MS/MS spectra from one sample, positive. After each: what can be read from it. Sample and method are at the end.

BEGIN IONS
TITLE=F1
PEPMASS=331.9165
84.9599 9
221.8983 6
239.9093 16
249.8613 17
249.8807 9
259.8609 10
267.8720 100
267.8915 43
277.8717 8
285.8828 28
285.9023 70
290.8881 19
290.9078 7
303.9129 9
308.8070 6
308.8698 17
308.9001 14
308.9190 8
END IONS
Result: Reads as inorganic or metal-containing ion. Energy setting: 20.

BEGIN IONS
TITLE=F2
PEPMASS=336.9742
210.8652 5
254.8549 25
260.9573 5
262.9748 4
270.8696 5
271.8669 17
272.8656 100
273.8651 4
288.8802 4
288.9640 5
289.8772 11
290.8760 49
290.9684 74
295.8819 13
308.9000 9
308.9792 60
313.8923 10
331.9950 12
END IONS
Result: Reads as inorganic or metal-containing ion. Energy setting: 20.

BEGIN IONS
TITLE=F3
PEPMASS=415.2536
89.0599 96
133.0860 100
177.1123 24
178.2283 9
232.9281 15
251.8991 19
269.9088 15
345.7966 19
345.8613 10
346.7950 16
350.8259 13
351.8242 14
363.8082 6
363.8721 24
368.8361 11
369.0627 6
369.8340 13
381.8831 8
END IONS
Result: Likely Nonaethylene glycol, OCCOCCOCCOCCOCCOCCOCCOCCOCCO (C18H38O10, [M+H]+). A better scan would help confirm this. Energy setting: 20.
Ranked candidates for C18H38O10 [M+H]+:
77% Nonaethylene glycol, OCCOCCOCCOCCOCCOCCOCCOCCOCCO
23% not listed
Peaks:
89.0599: C4H9O2+ from *CCOCCO
133.0860: C6H13O3+ from *CCOCCOCCO
177.1123: C8H17O4+ from *CCOCCOCCOCCO

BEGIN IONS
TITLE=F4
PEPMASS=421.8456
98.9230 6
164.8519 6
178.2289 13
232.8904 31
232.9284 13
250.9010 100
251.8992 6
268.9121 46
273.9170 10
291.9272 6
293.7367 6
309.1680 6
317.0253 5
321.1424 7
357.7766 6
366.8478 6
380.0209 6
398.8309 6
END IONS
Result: Reads as inorganic or metal-containing ion. Energy setting: 20.

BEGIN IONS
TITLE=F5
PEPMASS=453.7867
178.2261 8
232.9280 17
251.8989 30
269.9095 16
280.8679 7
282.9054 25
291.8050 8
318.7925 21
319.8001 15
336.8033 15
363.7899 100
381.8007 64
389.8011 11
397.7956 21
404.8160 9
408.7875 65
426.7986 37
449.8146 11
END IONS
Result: Reads as inorganic or metal-containing ion. Energy setting: 20.

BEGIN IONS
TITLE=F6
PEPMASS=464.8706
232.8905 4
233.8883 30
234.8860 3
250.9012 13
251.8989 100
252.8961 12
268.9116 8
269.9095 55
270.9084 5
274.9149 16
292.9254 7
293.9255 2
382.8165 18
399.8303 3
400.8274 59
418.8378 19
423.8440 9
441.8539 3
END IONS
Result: Reads as inorganic or metal-containing ion. Energy setting: 20.

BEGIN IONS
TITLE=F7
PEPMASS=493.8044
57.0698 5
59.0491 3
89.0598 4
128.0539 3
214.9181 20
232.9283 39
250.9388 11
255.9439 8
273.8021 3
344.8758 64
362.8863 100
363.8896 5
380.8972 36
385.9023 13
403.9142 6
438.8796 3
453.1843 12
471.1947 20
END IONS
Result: Reads as inorganic or metal-containing ion. Energy setting: 20.

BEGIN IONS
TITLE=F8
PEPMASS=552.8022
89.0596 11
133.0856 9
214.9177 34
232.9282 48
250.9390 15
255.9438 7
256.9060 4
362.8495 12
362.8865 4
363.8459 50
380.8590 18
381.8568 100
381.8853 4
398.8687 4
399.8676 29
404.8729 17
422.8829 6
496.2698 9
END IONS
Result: Reads as inorganic or metal-containing ion. Energy setting: 20.

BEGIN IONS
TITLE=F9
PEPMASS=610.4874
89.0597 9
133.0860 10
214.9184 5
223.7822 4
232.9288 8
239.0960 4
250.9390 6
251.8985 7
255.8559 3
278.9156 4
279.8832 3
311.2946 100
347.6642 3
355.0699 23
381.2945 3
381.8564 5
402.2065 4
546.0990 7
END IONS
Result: Low-mass fragments fit 133.0860 C6H13O3+, 89.0597 C4H9O2+. Energy setting: 20.

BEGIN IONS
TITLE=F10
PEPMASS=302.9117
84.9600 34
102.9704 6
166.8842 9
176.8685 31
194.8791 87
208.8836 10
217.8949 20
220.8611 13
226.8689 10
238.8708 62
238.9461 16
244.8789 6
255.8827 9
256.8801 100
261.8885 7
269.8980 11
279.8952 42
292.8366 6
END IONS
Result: Reads as inorganic or metal-containing ion. Energy setting: 25.

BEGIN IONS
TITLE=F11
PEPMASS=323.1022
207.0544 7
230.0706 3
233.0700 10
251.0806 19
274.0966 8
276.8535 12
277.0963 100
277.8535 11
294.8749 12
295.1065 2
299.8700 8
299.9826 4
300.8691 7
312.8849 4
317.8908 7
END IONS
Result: Neutral losses: CH2O2 to 277.0963. Tentative formulas, best first: C14H21NaO5P+ 0.10. Energy setting: 25.

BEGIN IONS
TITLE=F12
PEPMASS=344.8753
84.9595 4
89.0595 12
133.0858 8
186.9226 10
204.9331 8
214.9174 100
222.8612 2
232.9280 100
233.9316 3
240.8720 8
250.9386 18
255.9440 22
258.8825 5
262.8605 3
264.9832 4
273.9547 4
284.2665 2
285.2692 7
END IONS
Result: Reads as inorganic or metal-containing ion. Energy setting: 25.

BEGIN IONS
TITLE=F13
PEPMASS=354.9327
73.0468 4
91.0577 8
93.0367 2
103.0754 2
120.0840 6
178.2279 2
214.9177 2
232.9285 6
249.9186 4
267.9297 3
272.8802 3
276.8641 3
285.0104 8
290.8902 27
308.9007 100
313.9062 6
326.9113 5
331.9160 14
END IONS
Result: Reads as inorganic or metal-containing ion. Energy setting: 25.

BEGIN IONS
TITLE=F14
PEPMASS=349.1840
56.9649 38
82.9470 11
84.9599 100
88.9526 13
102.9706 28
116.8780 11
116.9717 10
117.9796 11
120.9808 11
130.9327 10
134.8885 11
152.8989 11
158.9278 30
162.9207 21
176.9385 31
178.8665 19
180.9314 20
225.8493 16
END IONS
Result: Ion formula probably C14H30NaO8+. Another ion of the same compound would help confirm this. Some main peaks are unassigned, so the spectrum may be mixed. Energy setting: 60.

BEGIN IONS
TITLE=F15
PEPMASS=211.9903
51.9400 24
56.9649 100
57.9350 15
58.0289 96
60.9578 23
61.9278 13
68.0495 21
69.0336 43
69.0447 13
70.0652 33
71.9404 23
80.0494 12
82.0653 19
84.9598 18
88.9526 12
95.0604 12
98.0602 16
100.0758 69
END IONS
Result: No annotation. Energy setting: 80.

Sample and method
Organism listed for the study: Homo sapiens
Title: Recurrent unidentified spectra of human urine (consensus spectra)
